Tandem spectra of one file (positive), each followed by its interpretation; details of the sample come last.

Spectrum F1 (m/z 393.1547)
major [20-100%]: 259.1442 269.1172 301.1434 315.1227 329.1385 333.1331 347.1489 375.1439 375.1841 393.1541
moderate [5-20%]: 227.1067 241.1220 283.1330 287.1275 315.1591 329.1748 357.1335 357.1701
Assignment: C20H25O8+; most likely C20H24O8 as [M+H]+. No structure assigned. RT 5.6 min.
Peak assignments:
  227.1067 C15H15O2+
  241.1220 C16H17O2+
  269.1172 C17H17O3+
  283.1330 C18H19O3+
  287.1275 C17H19O4+
  301.1434 C18H21O4+ (loss of C2H4O4)
  315.1227 C18H19O5+ (loss of C2H6O3)
  315.1591 C19H23O4+ (loss of CH2O4)
  329.1385 C19H21O5+ (loss of CH2O2 + H2O)
  333.1331 C18H21O6+ (loss of C2H4O2)
  347.1489 C19H23O6+ (loss of CH2O2)
  357.1335 C20H21O6+ (loss of 2 H2O)
  375.1439 C20H23O7+ (loss of H2O)
  393.1541 precursor

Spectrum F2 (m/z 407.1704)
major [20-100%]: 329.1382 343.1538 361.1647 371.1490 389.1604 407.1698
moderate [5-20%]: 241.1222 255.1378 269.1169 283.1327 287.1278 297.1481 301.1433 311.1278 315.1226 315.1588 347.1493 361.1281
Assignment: C21H27O8+; most likely C21H26O8 as [M+H]+. No structure assigned. RT 5.6 min.
Peak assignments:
  241.1222 C16H17O2+
  255.1378 C17H19O2+
  269.1169 C17H17O3+
  283.1327 C18H19O3+
  287.1278 C17H19O4+
  297.1481 C19H21O3+
  301.1433 C18H21O4+
  311.1278 C19H19O4+ (loss of C2H8O4)
  315.1226 C18H19O5+ (loss of C3H8O3)
  315.1588 C19H23O4+ (loss of C2H4O4)
  329.1382 C19H21O5+ (loss of C2H6O3)
  343.1538 C20H23O5+ (loss of CH2O2 + H2O)
  347.1493 C19H23O6+ (loss of C2H4O2)
  361.1281 C19H21O7+ (loss of C2H6O)
  361.1647 C20H25O6+ (loss of CH2O2)
  371.1490 C21H23O6+ (loss of 2 H2O)
  407.1698 precursor

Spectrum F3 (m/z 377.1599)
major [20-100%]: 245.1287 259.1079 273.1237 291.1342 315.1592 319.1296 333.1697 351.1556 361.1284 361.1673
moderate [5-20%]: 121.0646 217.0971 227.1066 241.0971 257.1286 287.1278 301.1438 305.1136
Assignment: The ion is C20H25O7+. This scan alone may not settle the call. RT 5.6 min.

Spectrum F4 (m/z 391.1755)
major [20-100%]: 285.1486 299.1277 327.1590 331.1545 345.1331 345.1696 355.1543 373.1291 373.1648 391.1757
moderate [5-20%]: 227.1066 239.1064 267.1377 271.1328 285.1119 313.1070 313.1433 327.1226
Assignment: C21H27O7+; most likely C21H26O7 as [M+H]+. No structure assigned. This scan alone may not settle the call. RT 5.6 min.
Peak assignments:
  227.1066 C15H15O2+
  239.1064 C16H15O2+
  267.1377 C18H19O2+
  271.1328 C17H19O3+
  285.1119 C17H17O4+
  285.1486 C18H21O3+
  299.1277 C18H19O4+ (loss of C3H8O3)
  313.1070 C18H17O5+ (loss of C3H10O2)
  313.1433 C19H21O4+ (loss of C2H6O3)
  327.1226 C19H19O5+ (loss of C2H8O2)
  327.1590 C20H23O4+ (loss of CH2O2 + H2O)
  345.1331 C19H21O6+ (loss of C2H6O)
  345.1696 C20H25O5+ (loss of CH2O2)
  355.1543 C21H23O5+ (loss of 2 H2O)
  373.1648 C21H25O6+ (loss of H2O)
  391.1757 precursor
Structure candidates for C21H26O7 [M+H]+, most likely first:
  29% Salvinorin B, COC(=O)C1CC(O)C(=O)C2C1(C)CCC1C(=O)OC(c3ccoc3)CC12C
  14% COC1=CC(O)C2CC3OC(=O)CC4C(C)=C(OC)C(=O)C(C2(C)C1=O)C34C
  5% COc1c(O)c2c(c(O)c1CC(C)O)C(=O)C(O)=C1C(C)(C)C(=O)CCC12C
  3% COC1=CCC2CC3OC(=O)CC4(O)C(C)=C(OC)C(=O)C(C2(C)C1=O)C34C (in silico)
  49% none of these

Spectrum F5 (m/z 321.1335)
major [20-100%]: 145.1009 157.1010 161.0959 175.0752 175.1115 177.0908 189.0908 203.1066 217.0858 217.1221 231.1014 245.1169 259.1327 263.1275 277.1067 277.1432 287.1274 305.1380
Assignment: C17H21O6+; most likely C17H20O6 as [M+H]+. No structure assigned. RT 5.6 min.
Peak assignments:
  145.1009 C11H13+
  157.1010 C12H13+
  161.0959 C11H13O+
  175.0752 C11H11O2+
  175.1115 C12H15O+
  177.0908 C11H13O2+
  189.0908 C12H13O2+
  203.1066 C13H15O2+
  217.0858 C13H13O3+
  217.1221 C14H17O2+
  231.1014 C14H15O3+ (loss of C3H6O3)
  245.1169 C15H17O3+ (loss of C2H4O3)
  259.1327 C16H19O3+ (loss of CH2O3)
  263.1275 C15H19O4+ (loss of C2H2O2)
  277.1067 C15H17O5+ (loss of C2H4O)
  277.1432 C16H21O4+ (loss of CO2)

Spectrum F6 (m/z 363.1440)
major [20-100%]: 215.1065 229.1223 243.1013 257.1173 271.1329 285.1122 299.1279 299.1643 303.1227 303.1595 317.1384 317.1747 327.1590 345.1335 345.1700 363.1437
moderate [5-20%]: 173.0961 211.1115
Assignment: C19H23O7+; most likely C19H22O7 as [M+H]+. No structure assigned. RT 5.7 min.
Peak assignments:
  173.0961 C12H13O+
  211.1115 C15H15O+
  215.1065 C14H15O2+
  229.1223 C15H17O2+
  243.1013 C15H15O3+
  257.1173 C16H17O3+
  271.1329 C17H19O3+ (loss of C2H4O4)
  285.1122 C17H17O4+ (loss of C2H6O3)
  299.1279 C18H19O4+ (loss of CH2O2 + H2O)
  303.1227 C17H19O5+ (loss of C2H4O2)
  317.1384 C18H21O5+ (loss of CH2O2)
  345.1335 C19H21O6+ (loss of H2O)
  363.1437 precursor

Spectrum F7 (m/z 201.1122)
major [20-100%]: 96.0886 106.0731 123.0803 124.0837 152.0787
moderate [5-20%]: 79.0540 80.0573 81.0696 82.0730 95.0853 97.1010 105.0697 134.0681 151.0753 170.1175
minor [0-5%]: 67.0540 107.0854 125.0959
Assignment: The ion is C10H17O4+. This scan alone may not settle the call. Some main peaks are unassigned, so the spectrum may be mixed. RT 5.7 min.

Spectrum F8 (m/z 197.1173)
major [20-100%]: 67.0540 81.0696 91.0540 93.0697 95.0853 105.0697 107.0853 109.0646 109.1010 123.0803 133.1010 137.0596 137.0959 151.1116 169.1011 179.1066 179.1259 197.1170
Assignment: The ion is C11H17O3+. RT 5.8 min.
Peak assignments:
  67.0540 C5H7+
  81.0696 C6H9+
  91.0540 C7H7+
  93.0697 C7H9+
  95.0853 C7H11+
  105.0697 C8H9+ (loss of C3H8O3)
  107.0853 C8H11+ (loss of C3H6O3)
  109.0646 C7H9O+ (loss of C4H8O2)
  109.1010 C8H13+ (loss of C3H4O3)
  123.0803 C8H11O+ (loss of C3H6O2)
  133.1010 C10H13+ (loss of CH2O2 + H2O)
  137.0596 C8H9O2+ (loss of C3H8O)
  137.0959 C9H13O+ (loss of C2H4O2)
  151.1116 C10H15O+ (loss of CH2O2)
  179.1066 C11H15O2+ (loss of H2O)
  197.1170 precursor
Structure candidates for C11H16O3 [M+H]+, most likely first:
  16% Loliolide, CC1(C)CC(O)CC2(C)OC(=O)C=C12
  4% 6-butyl-3-methyl-6,6a-dihydro-4H-furo[3,4-b]furan-2-one, CCCCC1OCC2=C(C)C(=O)OC21
  80% none of these

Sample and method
MS platform: Orbitrap Fusion Lumos
Preparation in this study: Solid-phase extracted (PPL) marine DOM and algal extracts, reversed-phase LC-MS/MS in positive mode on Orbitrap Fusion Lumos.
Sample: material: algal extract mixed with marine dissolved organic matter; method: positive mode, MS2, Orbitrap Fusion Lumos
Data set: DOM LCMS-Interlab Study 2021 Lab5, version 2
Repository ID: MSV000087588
